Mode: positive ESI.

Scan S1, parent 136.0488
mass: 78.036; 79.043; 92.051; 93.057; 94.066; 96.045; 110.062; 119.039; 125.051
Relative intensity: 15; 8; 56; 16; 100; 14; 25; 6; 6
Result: Formula: undetermined. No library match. RT 0.3 min.

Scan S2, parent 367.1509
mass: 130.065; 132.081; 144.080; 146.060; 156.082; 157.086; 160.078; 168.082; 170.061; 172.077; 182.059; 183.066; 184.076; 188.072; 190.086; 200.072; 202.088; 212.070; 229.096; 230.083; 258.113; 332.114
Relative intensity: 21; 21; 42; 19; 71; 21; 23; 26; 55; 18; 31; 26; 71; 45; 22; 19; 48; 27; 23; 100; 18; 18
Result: The ion at 184.076 would be the monomer if this is a proton-bound dimer. Losses from the precursor: H2O + NH3 to 332.114. Low-mass fragments fit 156.082 C11H10N+. Ranked ion formulas (unconfirmed): C17H23N2O7+ (score 0.81, explains 78%). Top candidate: [M+H]+ of C17H22N2O7. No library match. RT 0.5 min.

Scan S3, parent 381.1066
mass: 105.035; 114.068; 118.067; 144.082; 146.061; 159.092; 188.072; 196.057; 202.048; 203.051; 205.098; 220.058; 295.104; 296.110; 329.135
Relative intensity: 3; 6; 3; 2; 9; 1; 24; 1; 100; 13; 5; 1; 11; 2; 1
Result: Fragments: 202.048 C9H9NNaO3+, 188.072 C11H10NO2+, 146.061 C9H8NO+. Tentative composition C18H18N2NaO6+. Confidence 0.84. RT 0.9 min.

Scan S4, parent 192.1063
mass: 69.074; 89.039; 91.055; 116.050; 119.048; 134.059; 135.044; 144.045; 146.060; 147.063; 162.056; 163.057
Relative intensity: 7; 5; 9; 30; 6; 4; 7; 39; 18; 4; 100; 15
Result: Formula: undetermined. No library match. RT 1.2 min.

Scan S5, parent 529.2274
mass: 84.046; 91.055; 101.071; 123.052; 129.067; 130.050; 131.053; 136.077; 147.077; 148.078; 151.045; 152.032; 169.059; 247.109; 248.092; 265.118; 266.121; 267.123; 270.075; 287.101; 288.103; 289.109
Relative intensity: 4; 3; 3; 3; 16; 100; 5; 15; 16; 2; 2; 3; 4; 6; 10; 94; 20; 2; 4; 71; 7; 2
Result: Tentative composition C26H33N4O8+. Confidence 0.80. RT 1.3 min.

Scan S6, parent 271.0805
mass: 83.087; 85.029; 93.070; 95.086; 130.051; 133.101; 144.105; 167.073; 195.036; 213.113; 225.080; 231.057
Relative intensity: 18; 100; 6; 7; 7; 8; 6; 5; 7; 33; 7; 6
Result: Ion C10H16NaO7+, likely [M+Na]+ of C10H16O7; structure open. This ion alone may not settle the call. Confidence 0.83. RT 2.9 min.

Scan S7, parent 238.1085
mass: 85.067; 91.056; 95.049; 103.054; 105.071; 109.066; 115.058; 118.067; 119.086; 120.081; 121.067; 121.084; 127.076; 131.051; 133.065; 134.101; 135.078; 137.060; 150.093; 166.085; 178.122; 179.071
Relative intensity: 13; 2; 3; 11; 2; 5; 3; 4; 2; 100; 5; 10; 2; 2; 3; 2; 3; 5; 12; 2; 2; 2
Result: Likely N-lactoyl-phenylalanine, CC(O)C(=O)NC(Cc1ccccc1)C(=O)O (C12H15NO4, [M+H]+). Confidence 0.88. RT 3.1 min.
Possible structures for C12H15NO4 [M+H]+ (probability): N-lactoyl-phenylalanine, CC(O)C(=O)NC(Cc1ccccc1)C(=O)O 0.88 | other 0.12

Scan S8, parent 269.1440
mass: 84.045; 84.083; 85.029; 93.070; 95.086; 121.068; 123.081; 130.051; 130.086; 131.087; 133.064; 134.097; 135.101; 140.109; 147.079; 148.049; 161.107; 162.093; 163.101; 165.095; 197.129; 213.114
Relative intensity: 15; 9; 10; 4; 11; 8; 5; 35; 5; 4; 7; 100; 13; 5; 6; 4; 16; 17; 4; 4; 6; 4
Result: Low-mass fragments fit 134.097 C9H12N+, 84.045 C4H6NO+. Possible markers: 84.045 (glutamate or glutamine fragment). Formula: undetermined. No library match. RT 3.1 min.

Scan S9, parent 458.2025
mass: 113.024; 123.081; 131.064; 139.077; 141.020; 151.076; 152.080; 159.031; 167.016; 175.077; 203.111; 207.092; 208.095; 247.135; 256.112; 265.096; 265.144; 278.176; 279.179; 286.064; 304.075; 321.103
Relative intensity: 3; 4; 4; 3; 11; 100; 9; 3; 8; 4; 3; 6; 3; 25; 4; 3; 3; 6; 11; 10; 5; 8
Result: Ion C21H32NO10+, likely [M+NH4]+ of C21H28O10; structure open. A better scan would help confirm this. Confidence 0.88. RT 3.7 min.
Possible structures for C21H28O10 [M+NH4]+ (probability): gamma-CEHC glucuronide, Cc1c(OC2OC(C(=O)O)C(O)C(O)C2O)cc2c(c1C)OC(C)(CCC(=O)O)CC2 0.15 | other 0.85

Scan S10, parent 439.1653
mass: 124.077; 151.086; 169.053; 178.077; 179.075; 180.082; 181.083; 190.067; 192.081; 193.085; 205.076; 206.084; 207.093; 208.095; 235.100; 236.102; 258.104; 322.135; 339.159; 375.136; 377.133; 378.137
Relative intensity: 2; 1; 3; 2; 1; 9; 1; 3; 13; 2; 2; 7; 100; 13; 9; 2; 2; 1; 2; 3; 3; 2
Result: Fragments: 207.093 C14H11N2+, 192.081 C14H10N+. [M+H]+ of C22H23ClN6O2; a weak lead is CC(O)CCc1nc(Cl)c(CO)n1Cc1ccc(-c2ccccc2-c2nn[nH]n2)cc1 or something close to it. Confidence 0.52. RT 3.9 min.
Possible structures for C22H23ClN6O2 [M+H]+ (probability): CC(O)CCc1nc(Cl)c(CO)n1Cc1ccc(-c2ccccc2-c2nn[nH]n2)cc1 0.41 | CCCC(O)c1nc(Cl)c(CO)n1Cc1ccc(-c2ccccc2-c2nn[nH]n2)cc1 0.06 | other 0.53

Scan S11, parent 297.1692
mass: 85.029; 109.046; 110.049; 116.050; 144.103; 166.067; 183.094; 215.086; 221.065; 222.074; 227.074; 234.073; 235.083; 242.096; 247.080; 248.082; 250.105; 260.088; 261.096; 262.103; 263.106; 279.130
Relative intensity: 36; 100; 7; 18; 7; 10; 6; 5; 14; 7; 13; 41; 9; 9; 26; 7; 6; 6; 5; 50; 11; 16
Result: Low-mass fragments fit 144.103 C7H14NO2+, 116.050 C8H6N+, 85.029 C4H5O2+. Formula: undetermined. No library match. RT 4.0 min.

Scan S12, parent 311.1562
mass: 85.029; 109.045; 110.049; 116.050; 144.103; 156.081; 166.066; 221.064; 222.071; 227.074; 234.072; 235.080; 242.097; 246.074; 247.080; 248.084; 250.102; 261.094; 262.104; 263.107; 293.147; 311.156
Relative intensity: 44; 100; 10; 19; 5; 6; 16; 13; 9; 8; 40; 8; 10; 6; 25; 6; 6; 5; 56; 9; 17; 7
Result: Losses from the precursor: H2O to 293.147. Main product ions: 293.147 C19H18FN2+, 262.104 C18H13FN+, 234.072 C16H9FN+, 109.045 C7H6F+. [M+H]+ of C19H19FN2O; best candidate, uncertain: N-desmethyl-citalopram, CNCCCC1(c2ccc(F)cc2)OCc2cc(C#N)ccc21. Confidence 0.53. RT 4.0 min.
Possible structures for C19H19FN2O [M+H]+ (probability): N-desmethyl-citalopram, CNCCCC1(c2ccc(F)cc2)OCc2cc(C#N)ccc21 0.53 | [C-]#[N+]c1ccc2c(c1)COC2(CCCNC)c1ccc(F)cc1 0.10 | other 0.37

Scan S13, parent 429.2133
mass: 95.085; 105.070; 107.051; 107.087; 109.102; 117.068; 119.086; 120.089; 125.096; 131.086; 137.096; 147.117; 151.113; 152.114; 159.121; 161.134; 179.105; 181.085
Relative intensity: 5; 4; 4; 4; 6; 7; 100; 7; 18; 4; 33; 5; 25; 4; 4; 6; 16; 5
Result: Tentative composition C21H33O9+. Confidence 0.75. RT 4.3 min.

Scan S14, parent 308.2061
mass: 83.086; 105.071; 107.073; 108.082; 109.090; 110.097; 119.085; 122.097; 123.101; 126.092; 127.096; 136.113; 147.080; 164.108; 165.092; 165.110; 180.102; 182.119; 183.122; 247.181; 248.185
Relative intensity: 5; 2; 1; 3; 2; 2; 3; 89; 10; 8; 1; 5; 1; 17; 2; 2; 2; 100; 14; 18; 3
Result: Low-mass fragments fit 164.108 C10H14NO+, 122.097 C8H12N+. Formula: undetermined. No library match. RT 4.3 min.

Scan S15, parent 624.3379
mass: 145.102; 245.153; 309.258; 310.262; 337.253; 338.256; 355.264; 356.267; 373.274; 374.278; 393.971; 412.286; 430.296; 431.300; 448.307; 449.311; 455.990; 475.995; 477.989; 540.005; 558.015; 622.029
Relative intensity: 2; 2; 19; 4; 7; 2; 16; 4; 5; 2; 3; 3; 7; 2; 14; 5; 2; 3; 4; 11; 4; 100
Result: Losses from the precursor: C6H8O6 to 448.307. Main product ions: 448.307 C26H42NO5+, 355.264 C24H35O2+, 337.253 C24H33O+, 309.258 C23H33+. Ion C32H50NO11+, likely [M+H]+ of C32H49NO11; structure open. Some main peaks are unassigned, so the spectrum may be mixed. RT 4.5 min.

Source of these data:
Source: Homo sapiens
Instrument: maXis
Run details: material: urine; treatment: storage in fridge for 24 hours
Dataset: Urine Storage Study 5.16.22
